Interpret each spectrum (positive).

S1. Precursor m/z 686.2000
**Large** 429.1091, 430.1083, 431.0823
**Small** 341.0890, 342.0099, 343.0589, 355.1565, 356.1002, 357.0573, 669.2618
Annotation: Reads as siloxane background ion. A better scan would help confirm this. It comes off at 0.4 min.

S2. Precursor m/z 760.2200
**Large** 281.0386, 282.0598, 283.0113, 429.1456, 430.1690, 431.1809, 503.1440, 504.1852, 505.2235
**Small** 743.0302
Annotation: Reads as siloxane background ion. A better scan would help confirm this. It comes off at 0.4 min.

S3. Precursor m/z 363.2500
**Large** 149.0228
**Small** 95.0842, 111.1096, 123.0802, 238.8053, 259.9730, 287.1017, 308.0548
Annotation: Tentatively Diheptyl phthalate, CCCCCCCOC(=O)c1ccccc1C(=O)OCCCCCCC or a related isomer (C22H34O4, [M+H]+). Class: Benzene and substituted derivatives. A better scan would help confirm this. It comes off at 0.4 min.
Fragment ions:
  123.0802: C8H11O+
  149.0228: C8H5O3+
Possible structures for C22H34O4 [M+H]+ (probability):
  Diheptyl phthalate, CCCCCCCOC(=O)c1ccccc1C(=O)OCCCCCCC: 24%
  Diisoheptyl phthalate, CC(C)CCCCOC(=O)c1ccccc1C(=O)OCCCCC(C)C: 4%
  not listed: 72%

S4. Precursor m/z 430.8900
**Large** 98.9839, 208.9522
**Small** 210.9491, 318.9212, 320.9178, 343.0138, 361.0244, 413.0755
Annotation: Reads as inorganic or metal-containing ion. It comes off at 0.4 min.

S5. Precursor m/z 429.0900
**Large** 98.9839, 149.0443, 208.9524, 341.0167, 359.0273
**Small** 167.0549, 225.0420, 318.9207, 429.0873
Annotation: Reads as siloxane background ion. It comes off at 0.9 min.

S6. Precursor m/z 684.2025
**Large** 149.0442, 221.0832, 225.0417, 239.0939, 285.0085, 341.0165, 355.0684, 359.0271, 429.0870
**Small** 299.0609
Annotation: Reads as siloxane background ion. It comes off at 1.2 min.

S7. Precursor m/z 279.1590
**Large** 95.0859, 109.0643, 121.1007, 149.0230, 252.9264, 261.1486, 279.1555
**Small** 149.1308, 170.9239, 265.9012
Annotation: Likely formula C16H22O4 ([M+H]+, ion C16H23O4+). Class: Benzene and substituted derivatives. It comes off at 1.4 min.
Fragment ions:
  95.0859: C7H11+
  109.0643: C7H9O+
  121.1007: C9H13+
  149.0230: C8H5O3+
  261.1486: C16H21O3+ (loss of H2O)
  279.1555: precursor

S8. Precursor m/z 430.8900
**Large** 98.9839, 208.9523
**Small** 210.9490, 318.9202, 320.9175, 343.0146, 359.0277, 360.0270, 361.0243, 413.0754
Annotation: Reads as inorganic or metal-containing ion. It comes off at 1.5 min.

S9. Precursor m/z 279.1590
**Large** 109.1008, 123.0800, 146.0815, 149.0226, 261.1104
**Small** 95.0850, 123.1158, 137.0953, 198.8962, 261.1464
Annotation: Likely formula C16H22O4 ([M+H]+, ion C16H23O4+). Class: Benzene and substituted derivatives. It comes off at 2.5 min.
Fragment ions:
  95.0850: C7H11+
  109.1008: C8H13+
  123.0800: C8H11O+
  123.1158: C9H15+
  137.0953: C9H13O+
  149.0226: C8H5O3+
  261.1464: C16H21O3+ (loss of H2O)
Possible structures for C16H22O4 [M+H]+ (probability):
  Dibutyl phthalate, CCCCOC(=O)c1ccccc1C(=O)OCCCC: 13%
  Octyl hydrogen phthalate, CCCCCCCCOC(=O)c1ccccc1C(=O)O: 4%
  not listed: 83%

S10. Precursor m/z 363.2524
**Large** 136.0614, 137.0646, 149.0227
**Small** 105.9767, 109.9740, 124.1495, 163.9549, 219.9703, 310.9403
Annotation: Likely formula C22H34O4 ([M+H]+, ion C22H35O4+). It comes off at 2.5 min.
Fragment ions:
  149.0227: C8H5O3+
Possible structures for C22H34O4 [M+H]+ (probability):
  Diheptyl phthalate, CCCCCCCOC(=O)c1ccccc1C(=O)OCCCCCCC: 30%
  Diisoheptyl phthalate, CC(C)CCCCOC(=O)c1ccccc1C(=O)OCCCCC(C)C: 10%
  not listed: 60%

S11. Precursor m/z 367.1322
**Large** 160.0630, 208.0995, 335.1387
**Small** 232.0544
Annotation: Tentatively COC(=O)C(NC(=O)Cc1ccccc1)C1NC(C(=O)O)C(C)(C)S1 (C17H22N2O5S, [M+H]+). A better scan would help confirm this. It comes off at 2.6 min.
Fragment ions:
  160.0630: C9H8N2O+•
  208.0995: C8H18NO3S+
Possible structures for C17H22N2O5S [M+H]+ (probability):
  COC(=O)C(NC(=O)Cc1ccccc1)C1NC(C(=O)O)C(C)(C)S1: 67%
  not listed: 33%

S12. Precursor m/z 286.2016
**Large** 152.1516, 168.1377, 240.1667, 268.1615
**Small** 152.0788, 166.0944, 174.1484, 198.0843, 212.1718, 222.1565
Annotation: Ion formula probably C15H28NO4+. A better scan would help confirm this. It comes off at 2.8 min.

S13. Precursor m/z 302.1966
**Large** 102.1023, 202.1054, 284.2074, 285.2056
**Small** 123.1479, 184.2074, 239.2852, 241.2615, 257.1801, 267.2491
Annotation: Ion formula C15H28NO5+; adduct and structure open. A better scan would help confirm this. Much of the strong signal is not assigned to this ion. It comes off at 2.8 min.

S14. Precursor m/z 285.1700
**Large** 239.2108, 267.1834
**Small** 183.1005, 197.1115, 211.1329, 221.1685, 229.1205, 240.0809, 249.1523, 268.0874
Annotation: Ion formula C15H25O5+; adduct and structure open. A better scan would help confirm this. Much of the strong signal is not assigned to this ion. It comes off at 2.8 min.

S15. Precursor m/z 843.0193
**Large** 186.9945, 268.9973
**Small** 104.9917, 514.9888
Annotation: Likely salt cluster ion: C20H30O20Na11+. It comes off at 3.2 min.

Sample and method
Organism: Homo sapiens
Acquired on: LTQ Orbitrap Velos
Preparation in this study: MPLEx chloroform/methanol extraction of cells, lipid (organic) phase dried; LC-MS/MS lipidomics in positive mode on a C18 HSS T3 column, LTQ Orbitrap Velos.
Material: primary lung fibroblasts
Method: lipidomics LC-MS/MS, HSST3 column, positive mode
Treatment: icMERS-CoV infection
Time: 24 h
Dataset: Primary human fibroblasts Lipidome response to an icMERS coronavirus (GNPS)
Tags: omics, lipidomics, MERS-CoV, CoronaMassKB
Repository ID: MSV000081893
